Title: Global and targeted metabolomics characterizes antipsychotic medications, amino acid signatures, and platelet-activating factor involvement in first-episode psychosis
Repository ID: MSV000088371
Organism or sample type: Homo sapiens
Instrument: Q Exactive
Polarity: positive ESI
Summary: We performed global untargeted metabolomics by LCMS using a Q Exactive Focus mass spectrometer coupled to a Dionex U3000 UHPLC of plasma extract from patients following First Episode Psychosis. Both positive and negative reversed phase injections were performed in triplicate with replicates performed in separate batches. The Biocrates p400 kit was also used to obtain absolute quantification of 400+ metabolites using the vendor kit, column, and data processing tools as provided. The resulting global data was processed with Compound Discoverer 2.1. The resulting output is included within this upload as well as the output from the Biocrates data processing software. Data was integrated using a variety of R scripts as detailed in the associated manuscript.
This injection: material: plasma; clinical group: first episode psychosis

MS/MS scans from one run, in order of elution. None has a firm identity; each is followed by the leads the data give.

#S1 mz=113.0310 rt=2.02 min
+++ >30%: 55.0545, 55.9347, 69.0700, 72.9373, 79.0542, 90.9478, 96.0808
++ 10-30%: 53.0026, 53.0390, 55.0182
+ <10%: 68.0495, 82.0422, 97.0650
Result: Small ions: 68.0495 C4H6N+, 53.0390 C4H5+.

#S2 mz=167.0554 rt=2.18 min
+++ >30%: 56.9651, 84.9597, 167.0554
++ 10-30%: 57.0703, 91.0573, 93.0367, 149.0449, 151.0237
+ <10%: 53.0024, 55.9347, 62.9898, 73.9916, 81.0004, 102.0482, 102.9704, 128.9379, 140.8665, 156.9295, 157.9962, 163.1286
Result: Precursor loses H2O to 149.0449. Ion formula probably C6H7N4O2+. A better scan would help confirm this. Much of the strong signal is not assigned to this ion.

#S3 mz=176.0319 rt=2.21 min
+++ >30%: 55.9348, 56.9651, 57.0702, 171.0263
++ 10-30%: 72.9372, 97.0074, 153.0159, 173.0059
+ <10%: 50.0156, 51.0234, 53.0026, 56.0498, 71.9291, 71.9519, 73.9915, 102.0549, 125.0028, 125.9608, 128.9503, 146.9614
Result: Ion formula probably C7H7NNaO3+. This ion alone may not settle the call. Much of the strong signal is not assigned to this ion.

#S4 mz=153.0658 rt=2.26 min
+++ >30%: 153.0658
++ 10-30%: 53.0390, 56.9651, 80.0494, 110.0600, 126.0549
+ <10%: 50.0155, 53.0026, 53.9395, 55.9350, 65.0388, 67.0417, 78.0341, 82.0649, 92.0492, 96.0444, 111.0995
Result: Precursor loses HCN to 126.0549, HNCO to 110.0600, C2H5NO2 to 78.0341. Fragments: 126.0549 C6H8NO2+, 53.0390 C4H5+. Ion formula C7H9N2O2+; adduct and structure open. (p = 1.00)

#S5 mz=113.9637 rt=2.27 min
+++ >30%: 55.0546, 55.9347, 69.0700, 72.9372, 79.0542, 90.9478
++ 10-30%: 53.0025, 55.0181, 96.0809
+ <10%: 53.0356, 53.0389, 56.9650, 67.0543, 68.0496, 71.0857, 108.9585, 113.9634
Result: Probably not a sample metabolite as such: iron adduct ion, FeC2H4NO+. (p = 0.93)

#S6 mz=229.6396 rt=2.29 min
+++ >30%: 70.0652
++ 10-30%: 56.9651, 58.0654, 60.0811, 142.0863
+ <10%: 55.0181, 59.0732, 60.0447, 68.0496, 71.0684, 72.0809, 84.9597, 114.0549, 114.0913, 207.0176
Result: No confident match or formula.

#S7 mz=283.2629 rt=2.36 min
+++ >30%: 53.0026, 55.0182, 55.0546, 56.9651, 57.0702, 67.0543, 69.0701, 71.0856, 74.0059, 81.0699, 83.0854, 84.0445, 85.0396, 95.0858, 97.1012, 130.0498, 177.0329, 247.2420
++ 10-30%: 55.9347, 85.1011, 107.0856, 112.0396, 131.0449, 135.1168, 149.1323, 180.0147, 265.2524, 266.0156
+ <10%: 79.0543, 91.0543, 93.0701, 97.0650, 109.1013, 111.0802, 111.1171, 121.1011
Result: Precursor loses H2O to 265.2524, 2 H2O to 247.2420. Main product ions: 71.0856 C5H11+, 69.0701 C5H9+, 57.0702 C4H9+, 55.0546 C4H7+. Ion formula C18H35O2+; adduct and structure open. (p = 1.00)

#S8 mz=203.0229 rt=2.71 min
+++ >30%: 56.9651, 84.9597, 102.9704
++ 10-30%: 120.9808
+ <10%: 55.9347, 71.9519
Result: Likely inorganic or metal-containing ion. (p = 0.80)
